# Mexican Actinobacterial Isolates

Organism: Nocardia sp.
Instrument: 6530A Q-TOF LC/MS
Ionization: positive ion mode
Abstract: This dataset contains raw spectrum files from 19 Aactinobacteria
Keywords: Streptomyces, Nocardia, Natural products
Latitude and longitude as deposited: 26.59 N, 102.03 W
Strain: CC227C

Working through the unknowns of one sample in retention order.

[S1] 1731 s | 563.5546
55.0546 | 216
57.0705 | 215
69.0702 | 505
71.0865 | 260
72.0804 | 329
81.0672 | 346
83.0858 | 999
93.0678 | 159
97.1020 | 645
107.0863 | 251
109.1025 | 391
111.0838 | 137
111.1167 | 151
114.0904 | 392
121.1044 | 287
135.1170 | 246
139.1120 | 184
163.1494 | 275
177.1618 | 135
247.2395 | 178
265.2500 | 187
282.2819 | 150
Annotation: Ion formula C36H71N2O2+; adduct and structure open. This scan alone may not settle the call. (p = 0.93).
Peak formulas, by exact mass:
  282.2819 C18H36NO+
  265.2500 C18H33O+
  177.1618 C13H21+
  163.1494 C12H19+
  139.1120 C9H15O+
  135.1170 C10H15+
  114.0904 C6H12NO+
  111.1167 C8H15+
  109.1025 C8H13+
  107.0863 C8H11+
  97.1020 C7H13+
  83.0858 C6H11+
  72.0804 C4H10N+
  71.0865 C5H11+
  69.0702 C5H9+
  57.0705 C4H9+
  55.0546 C4H7+

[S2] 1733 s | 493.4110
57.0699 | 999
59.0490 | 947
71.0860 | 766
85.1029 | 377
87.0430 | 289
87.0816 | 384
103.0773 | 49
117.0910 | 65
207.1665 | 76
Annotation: Candidate ion formulas, none certain: C27H57O7+, score 0.62. The first would be C27H56O7 as [M+H]+. If C27H57O7+: fragments: 117.0910 C6H13O2+, 87.0816 C5H11O+, 87.0430 C4H7O2+, 71.0860 C5H11+, 59.0490 C3H7O+, 57.0699 C4H9+.

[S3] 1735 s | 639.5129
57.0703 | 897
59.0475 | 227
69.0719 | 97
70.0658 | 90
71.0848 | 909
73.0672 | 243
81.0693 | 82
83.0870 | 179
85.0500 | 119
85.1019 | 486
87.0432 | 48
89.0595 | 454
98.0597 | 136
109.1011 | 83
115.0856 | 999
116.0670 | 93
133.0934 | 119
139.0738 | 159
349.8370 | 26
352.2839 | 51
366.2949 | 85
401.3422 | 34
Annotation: Best ion formula, uncertain: C34H71O10+. This ion alone may not settle the call. (p = 0.53).
Peak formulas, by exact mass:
  139.0738 C8H11O2+
  109.1011 C8H13+
  87.0432 C4H7O2+
  85.1019 C6H13+
  83.0870 C6H11+
  81.0693 C6H9+
  71.0848 C5H11+
  59.0475 C3H7O+
  57.0703 C4H9+

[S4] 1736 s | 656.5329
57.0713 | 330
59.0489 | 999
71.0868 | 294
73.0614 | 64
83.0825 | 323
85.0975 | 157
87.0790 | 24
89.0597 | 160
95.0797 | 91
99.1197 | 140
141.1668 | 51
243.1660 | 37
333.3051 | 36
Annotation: Best ion formula, uncertain: C34H74NO10+. (p = 0.57).
Peak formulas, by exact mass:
  71.0868 C5H11+
  59.0489 C3H7O+
  57.0713 C4H9+
Possible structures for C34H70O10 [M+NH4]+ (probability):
  CCCCCCCCCCCCCCCCOCCOCCOCCOCCOCCOCCOCCOCCOCCO, p=0.30
  none of these, p=0.70

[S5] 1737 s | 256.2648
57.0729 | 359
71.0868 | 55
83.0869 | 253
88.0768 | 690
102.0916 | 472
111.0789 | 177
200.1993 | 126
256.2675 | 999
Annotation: Low-mass fragments fit 88.0768 C4H10NO+, 83.0869 C6H11+, 71.0868 C5H11+.

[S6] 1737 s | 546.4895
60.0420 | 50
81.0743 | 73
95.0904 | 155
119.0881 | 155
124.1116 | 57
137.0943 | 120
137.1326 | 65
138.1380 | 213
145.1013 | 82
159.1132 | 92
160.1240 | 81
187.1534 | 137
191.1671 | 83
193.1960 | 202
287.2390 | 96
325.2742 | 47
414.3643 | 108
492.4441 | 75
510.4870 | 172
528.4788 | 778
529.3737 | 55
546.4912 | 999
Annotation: Best ion formula, uncertain: C35H64NO3+. (p = 0.60).
Peak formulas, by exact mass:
  546.4912 precursor
  528.4788 C35H62NO2+
  492.4441 C31H58NO3+
  325.2742 C20H37O3+
  287.2390 C20H31O+
  193.1960 C14H25+
  145.1013 C11H13+
  137.1326 C10H17+
  137.0943 C9H13O+
  124.1116 C8H14N+
Possible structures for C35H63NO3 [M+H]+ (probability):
  CCCCCCCCCCCCCCCC(=O)NC(CO)(CO)CCc1ccc(CCCCCCCC)cc1, p=0.09
  none of these, p=0.91

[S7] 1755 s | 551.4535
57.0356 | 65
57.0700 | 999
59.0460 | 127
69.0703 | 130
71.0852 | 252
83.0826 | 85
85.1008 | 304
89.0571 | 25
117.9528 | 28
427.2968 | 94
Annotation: Low-mass fragments fit 85.1008 C6H13+, 71.0852 C5H11+, 69.0703 C5H9+, 57.0700 C4H9+.

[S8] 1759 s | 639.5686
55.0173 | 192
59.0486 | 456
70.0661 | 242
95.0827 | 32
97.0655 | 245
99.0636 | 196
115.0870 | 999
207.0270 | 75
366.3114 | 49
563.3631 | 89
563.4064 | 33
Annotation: Best ion formula, uncertain: C38H75N2O5+. (p = 0.63).
Peak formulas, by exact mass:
  115.0870 C5H11N2O+
  97.0655 C6H9O+
  70.0661 C4H8N+
  59.0486 C3H7O+
  55.0173 C3H3O+
Possible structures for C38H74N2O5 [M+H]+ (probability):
  5-amino-2-(9-undecanoyloxydocosanoylamino)pentanoic acid, CCCCCCCCCCCCCC(CCCCCCCC(=O)NC(CCCN)C(=O)O)OC(=O)CCCCCCCCCC, p=0.14
  5-amino-2-(9-decanoyloxytricosanoylamino)pentanoic acid, CCCCCCCCCCCCCCC(CCCCCCCC(=O)NC(CCCN)C(=O)O)OC(=O)CCCCCCCCC, p=0.05
  5-amino-2-(7-tricosanoyloxydecanoylamino)pentanoic acid, CCCCCCCCCCCCCCCCCCCCCCC(=O)OC(CCC)CCCCCC(=O)NC(CCCN)C(=O)O, p=0.05
  CCCCCCCCCCCCCCCC(=O)OC(CCCCCCCCCCCCCC)CC(=O)NC(CCCN)C(=O)O, p=0.05
  5-amino-2-(9-dodecanoyloxyhenicosanoylamino)pentanoic acid, CCCCCCCCCCCCC(CCCCCCCC(=O)NC(CCCN)C(=O)O)OC(=O)CCCCCCCCCCC, p=0.04
  none of these, p=0.67

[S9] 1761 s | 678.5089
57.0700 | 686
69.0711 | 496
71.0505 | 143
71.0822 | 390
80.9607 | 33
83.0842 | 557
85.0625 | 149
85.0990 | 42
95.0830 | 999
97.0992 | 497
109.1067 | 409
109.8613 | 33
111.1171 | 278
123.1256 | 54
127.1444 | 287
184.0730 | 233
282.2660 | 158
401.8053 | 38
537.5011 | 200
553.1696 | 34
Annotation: Ion formula C36H73NO8P+; adduct and structure open. Likely class: Glycerophospholipids. (p = 0.97).
Peak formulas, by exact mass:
  184.0730 C5H15NO4P+
  111.1171 C8H15+
  97.0992 C7H13+
  83.0842 C6H11+
  71.0505 C4H7O+
  69.0711 C5H9+
  57.0700 C4H9+

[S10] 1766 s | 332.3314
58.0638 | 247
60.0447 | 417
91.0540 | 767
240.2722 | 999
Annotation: Likely Benzyl-dimethyl-tetradecylammonium, CCCCCCCCCCCCCC[N+](C)(C)Cc1ccccc1 or a close isomer (C23H42N, [M]+). Much of the strong signal is not assigned to this ion.

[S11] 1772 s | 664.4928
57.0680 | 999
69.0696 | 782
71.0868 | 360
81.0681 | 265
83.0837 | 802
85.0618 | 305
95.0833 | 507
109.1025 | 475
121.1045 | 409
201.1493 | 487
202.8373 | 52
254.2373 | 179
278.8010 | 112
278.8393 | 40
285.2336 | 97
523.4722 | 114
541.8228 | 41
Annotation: Best ion formula, uncertain: C35H71NO8P+. Likely class: Glycerophospholipids. (p = 0.85).
Peak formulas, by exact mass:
  523.4722 C33H63O4+
  201.1493 C11H21O3+
  109.1025 C8H13+
  83.0837 C6H11+
  81.0681 C6H9+
  71.0868 C5H11+
  69.0696 C5H9+
  57.0680 C4H9+

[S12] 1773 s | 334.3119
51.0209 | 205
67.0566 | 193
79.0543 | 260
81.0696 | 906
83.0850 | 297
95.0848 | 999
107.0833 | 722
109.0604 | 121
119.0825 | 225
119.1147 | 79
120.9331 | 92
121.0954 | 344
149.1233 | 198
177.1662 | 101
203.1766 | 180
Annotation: Best ion formula, uncertain: C22H40NO+. (p = 0.85).
Peak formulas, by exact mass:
  95.0848 C7H11+
  83.0850 C6H11+
  81.0696 C6H9+
  79.0543 C6H7+

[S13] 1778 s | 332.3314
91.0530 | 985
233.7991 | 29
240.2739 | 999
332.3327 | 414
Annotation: Ion formula C23H42N+; adduct and structure open.

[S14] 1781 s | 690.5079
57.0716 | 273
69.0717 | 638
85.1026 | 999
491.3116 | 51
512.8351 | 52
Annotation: Best ion formula, uncertain: C37H73NO8P+. (p = 0.89).
Peak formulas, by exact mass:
  491.3116 C25H48O7P+
  85.1026 C6H13+
  57.0716 C4H9+

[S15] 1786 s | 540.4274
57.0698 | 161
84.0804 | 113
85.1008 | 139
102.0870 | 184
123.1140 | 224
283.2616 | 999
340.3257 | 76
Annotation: Ion C31H58NO6+, likely [M+H]+ of C31H57NO6; structure open. (p = 0.80).
Peak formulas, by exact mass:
  283.2616 C18H35O2+
  85.1008 C6H13+
  84.0804 C5H10N+
  57.0698 C4H9+
Possible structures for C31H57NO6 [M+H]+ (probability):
  CCCCCCCCCCCCCCCC(=O)OCCN1C(C)(C)CC(OC(=O)CCC(=O)O)CC1(C)C (in silico), p=0.18
  none of these, p=0.82

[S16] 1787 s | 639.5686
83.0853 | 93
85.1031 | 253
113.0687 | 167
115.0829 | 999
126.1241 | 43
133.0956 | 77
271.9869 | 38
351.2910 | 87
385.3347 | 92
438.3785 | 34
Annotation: Best ion formula, uncertain: C38H75N2O5+.

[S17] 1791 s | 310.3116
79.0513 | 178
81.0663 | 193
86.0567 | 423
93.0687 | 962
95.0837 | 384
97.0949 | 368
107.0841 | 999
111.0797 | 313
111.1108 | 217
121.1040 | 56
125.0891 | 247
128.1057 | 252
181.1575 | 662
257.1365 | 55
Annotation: Best ion formula, uncertain: C20H40NO+. (p = 0.73).
Peak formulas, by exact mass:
  181.1575 C12H21O+
  128.1057 C7H14NO+
  111.0797 C7H11O+
  107.0841 C8H11+
  95.0837 C7H11+
  93.0687 C7H9+

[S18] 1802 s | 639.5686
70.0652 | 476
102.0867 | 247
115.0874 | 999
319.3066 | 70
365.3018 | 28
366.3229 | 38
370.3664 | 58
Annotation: Best ion formula, uncertain: C38H75N2O5+. (p = 0.57).
Peak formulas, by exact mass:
  370.3664 C23H48NO2+
  319.3066 C21H39N2+
  115.0874 C5H11N2O+
  70.0652 C4H8N+
Possible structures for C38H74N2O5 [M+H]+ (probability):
  5-amino-2-(7-tricosanoyloxydecanoylamino)pentanoic acid, CCCCCCCCCCCCCCCCCCCCCCC(=O)OC(CCC)CCCCCC(=O)NC(CCCN)C(=O)O, p=0.12
  none of these, p=0.88

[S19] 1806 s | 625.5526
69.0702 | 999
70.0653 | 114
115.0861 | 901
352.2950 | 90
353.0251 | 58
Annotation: Ion C37H73N2O5+, likely [M+H]+ of C37H72N2O5; structure open. (p = 0.82).
Peak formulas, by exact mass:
  115.0861 C5H11N2O+
  70.0653 C4H8N+
  69.0702 C5H9+
Possible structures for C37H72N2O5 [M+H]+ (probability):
  Ornithine-containing lipid, CC(C)CCCCCCCCCCCC(=O)OC(CCCCCCCCCCCC(C)C)CC(=O)NC(CCCN)C(=O)O, p=0.28
  5-amino-2-(7-docosanoyloxydecanoylamino)pentanoic acid, CCCCCCCCCCCCCCCCCCCCCC(=O)OC(CCC)CCCCCC(=O)NC(CCCN)C(=O)O, p=0.06
  5-amino-2-(9-undecanoyloxyhenicosanoylamino)pentanoic acid, CCCCCCCCCCCCC(CCCCCCCC(=O)NC(CCCN)C(=O)O)OC(=O)CCCCCCCCCC, p=0.06
  5-amino-2-(9-decanoyloxydocosanoylamino)pentanoic acid, CCCCCCCCCCCCCC(CCCCCCCC(=O)NC(CCCN)C(=O)O)OC(=O)CCCCCCCCC, p=0.06
  CCCCCCCCCCCCCCCC(=O)OC(CCCCCCCCCCCCC)CC(=O)NC(CCCN)C(=O)O, p=0.04
  none of these, p=0.50

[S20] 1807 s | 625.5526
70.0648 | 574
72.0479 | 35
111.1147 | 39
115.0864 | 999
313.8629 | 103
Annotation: Ion C37H73N2O5+, likely [M+H]+ of C37H72N2O5; structure open. Likely class: Carboxylic acids and derivatives. (p = 0.82).
Peak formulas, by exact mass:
  115.0864 C5H11N2O+
  70.0648 C4H8N+
Possible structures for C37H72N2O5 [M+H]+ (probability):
  5-amino-2-(9-decanoyloxydocosanoylamino)pentanoic acid, CCCCCCCCCCCCCC(CCCCCCCC(=O)NC(CCCN)C(=O)O)OC(=O)CCCCCCCCC, p=0.30
  5-amino-2-(9-undecanoyloxyhenicosanoylamino)pentanoic acid, CCCCCCCCCCCCC(CCCCCCCC(=O)NC(CCCN)C(=O)O)OC(=O)CCCCCCCCCC, p=0.08
  5-amino-2-(7-docosanoyloxydecanoylamino)pentanoic acid, CCCCCCCCCCCCCCCCCCCCCC(=O)OC(CCC)CCCCCC(=O)NC(CCCN)C(=O)O, p=0.07
  5-amino-2-(9-dodecanoyloxyicosanoylamino)pentanoic acid, CCCCCCCCCCCC(=O)OC(CCCCCCCCCCC)CCCCCCCC(=O)NC(CCCN)C(=O)O, p=0.05
  5-amino-2-(9-tridecanoyloxynonadecanoylamino)pentanoic acid, CCCCCCCCCCCCC(=O)OC(CCCCCCCCCC)CCCCCCCC(=O)NC(CCCN)C(=O)O, p=0.04
  none of these, p=0.46

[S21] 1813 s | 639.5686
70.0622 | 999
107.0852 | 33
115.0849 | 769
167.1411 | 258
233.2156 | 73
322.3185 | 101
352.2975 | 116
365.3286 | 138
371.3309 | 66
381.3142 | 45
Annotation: Ion formula C38H75N2O5+; adduct and structure open. This scan alone may not settle the call. (p = 0.94).
Peak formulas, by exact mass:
  381.3142 C22H41N2O3+
  167.1411 C11H19O+
  115.0849 C5H11N2O+

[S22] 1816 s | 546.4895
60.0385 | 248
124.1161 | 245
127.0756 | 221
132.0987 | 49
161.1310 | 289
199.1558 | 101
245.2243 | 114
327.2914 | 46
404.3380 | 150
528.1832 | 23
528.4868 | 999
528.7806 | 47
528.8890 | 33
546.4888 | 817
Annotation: Best ion formula, uncertain: C35H64NO3+. This scan alone may not settle the call.
